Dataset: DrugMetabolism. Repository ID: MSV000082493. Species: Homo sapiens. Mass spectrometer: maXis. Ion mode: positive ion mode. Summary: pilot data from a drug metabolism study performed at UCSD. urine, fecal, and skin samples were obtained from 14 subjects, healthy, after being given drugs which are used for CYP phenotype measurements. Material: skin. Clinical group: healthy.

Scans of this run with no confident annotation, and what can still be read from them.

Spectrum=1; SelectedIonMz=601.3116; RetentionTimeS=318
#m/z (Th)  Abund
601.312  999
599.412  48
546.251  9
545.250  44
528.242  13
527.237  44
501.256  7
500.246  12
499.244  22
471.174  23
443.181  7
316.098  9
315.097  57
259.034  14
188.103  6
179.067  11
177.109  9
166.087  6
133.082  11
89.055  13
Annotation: Ion C28H51NaO10P+, likely [M+Na]+ of C28H51O10P; structure open. A better scan would help confirm this.
Fragment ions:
- 601.312 C28H51NaO10P+ precursor
- 545.250 C24H43NaO10P+ loss of C4H8
- 527.237 C24H41NaO9P+ loss of C4H10O
- 471.174 C20H33NaO9P+
- 443.181 C19H33NaO8P+
- 179.067 C8H12NaO3+

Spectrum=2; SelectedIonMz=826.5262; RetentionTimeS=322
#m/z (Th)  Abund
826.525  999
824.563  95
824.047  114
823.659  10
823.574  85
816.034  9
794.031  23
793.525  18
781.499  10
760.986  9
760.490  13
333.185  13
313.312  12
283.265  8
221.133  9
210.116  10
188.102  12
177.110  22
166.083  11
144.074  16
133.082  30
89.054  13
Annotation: Ion formula probably C46H78NNaO8P+. Another ion of the same compound would help confirm this.

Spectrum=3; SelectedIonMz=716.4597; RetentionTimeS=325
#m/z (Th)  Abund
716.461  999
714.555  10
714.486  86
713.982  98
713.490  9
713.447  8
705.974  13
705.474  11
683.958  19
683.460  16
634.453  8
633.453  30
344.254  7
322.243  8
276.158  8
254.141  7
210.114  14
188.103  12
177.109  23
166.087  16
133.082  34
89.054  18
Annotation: Ion formula probably C34H70NO12S+. A better scan would help confirm this.
